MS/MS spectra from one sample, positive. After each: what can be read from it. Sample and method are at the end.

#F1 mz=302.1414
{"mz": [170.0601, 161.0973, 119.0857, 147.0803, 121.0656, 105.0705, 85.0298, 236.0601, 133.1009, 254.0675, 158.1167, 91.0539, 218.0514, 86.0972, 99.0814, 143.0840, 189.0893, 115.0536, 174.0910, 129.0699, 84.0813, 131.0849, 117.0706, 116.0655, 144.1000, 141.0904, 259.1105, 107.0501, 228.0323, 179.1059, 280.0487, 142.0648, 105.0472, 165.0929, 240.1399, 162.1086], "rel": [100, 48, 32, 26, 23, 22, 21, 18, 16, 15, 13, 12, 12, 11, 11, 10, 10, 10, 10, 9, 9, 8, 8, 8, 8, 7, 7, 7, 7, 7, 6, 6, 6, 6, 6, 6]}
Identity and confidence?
Tentative composition C14H24NO4S+. This scan alone may not settle the call. RT = 200 s.
Peak assignments: 91.0539 = C7H7+; 99.0814 = C6H11O+; 105.0705 = C8H9+; 107.0501 = C7H7O+; 115.0536 = C9H7+; 117.0706 = C9H9+; 119.0857 = C9H11+; 121.0656 = C8H9O+; 129.0699 = C10H9+; 131.0849 = C10H11+; 133.1009 = C10H13+; 141.0904 = C8H13O2+; 147.0803 = C10H11O+; 158.1167 = C8H16NO2+; 170.0601 = C11H8NO+; 174.0910 = C11H12NO+; 179.1059 = C11H15O2+

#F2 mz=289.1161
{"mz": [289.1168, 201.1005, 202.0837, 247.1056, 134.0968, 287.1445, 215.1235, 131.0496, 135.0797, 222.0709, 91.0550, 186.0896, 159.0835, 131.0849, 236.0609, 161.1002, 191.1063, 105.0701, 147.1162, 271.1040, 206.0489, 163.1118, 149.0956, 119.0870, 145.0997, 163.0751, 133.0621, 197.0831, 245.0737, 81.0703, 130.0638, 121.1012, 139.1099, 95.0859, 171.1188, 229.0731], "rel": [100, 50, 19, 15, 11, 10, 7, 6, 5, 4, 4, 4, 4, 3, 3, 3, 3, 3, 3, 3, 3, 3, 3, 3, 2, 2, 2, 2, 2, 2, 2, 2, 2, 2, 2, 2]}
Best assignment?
Likely formula C13H18N2O4 ([M+Na]+, ion C13H18N2NaO4+). RT = 195 s.
Peak assignments: 81.0703 = C6H9+; 91.0550 = C7H7+; 105.0701 = C8H9+; 121.1012 = C9H13+; 130.0638 = C7H9NNa+; 131.0496 = C9H7O+; 131.0849 = C10H11+; 133.0621 = C7H10NaO+; 134.0968 = C9H12N+; 135.0797 = C9H11O+; 147.1162 = C11H15+; 149.0956 = C10H13O+; 163.0751 = C10H11O2+; 163.1118 = C11H15O+; 186.0896 = C10H13NNaO+; 191.1063 = C12H15O2+ (CH3N2NaO2 lost); 201.1005 = C10H14N2NaO+ (C3H4O3 lost); 202.0837 = C10H13NNaO2+ (C3H5NO2 lost); 247.1056 = C11H16N2NaO3+ (C2H2O lost); 271.1040 = C13H16N2NaO3+ (H2O lost); 289.1168 = C13H18N2NaO4+ (precursor)

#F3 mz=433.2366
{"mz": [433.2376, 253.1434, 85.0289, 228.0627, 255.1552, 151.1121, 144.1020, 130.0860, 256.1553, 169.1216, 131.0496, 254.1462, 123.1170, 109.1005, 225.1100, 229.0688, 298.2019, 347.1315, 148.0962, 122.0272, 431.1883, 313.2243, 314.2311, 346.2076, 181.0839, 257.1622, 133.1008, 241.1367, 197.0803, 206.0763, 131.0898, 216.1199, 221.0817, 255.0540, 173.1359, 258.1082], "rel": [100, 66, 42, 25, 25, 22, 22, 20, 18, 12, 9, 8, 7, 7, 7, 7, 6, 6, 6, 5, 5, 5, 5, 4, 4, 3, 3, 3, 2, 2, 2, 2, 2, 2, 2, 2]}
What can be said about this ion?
Tentative composition C20H37N2O6S+. RT = 197 s.
Peak assignments: 85.0289 = C4H5O2+; 109.1005 = C8H13+; 122.0272 = C3H8NO2S+; 123.1170 = C9H15+; 130.0860 = C6H12NO2+; 131.0496 = C9H7O+; 133.1008 = C10H13+; 144.1020 = C7H14NO2+; 148.0962 = C6H14NO3+; 151.1121 = C10H15O+; 169.1216 = C10H17O2+; 228.0627 = C10H12O6+•; 241.1367 = C12H21N2OS+; 253.1434 = C14H21O4+; 255.1552 = C9H23N2O6+; 256.1553 = C13H22NO4+; 298.2019 = C16H28NO4+; 314.2311 = C17H32NO4+; 433.2376 = C20H37N2O6S+ (precursor)

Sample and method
Organism: Homo sapiens
Mass spectrometer: impact
Preparation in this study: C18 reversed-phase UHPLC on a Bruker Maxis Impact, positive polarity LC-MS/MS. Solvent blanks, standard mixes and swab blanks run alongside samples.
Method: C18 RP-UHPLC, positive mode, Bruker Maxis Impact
Clinical group: type 1 diabetes
Material: Urine
Project: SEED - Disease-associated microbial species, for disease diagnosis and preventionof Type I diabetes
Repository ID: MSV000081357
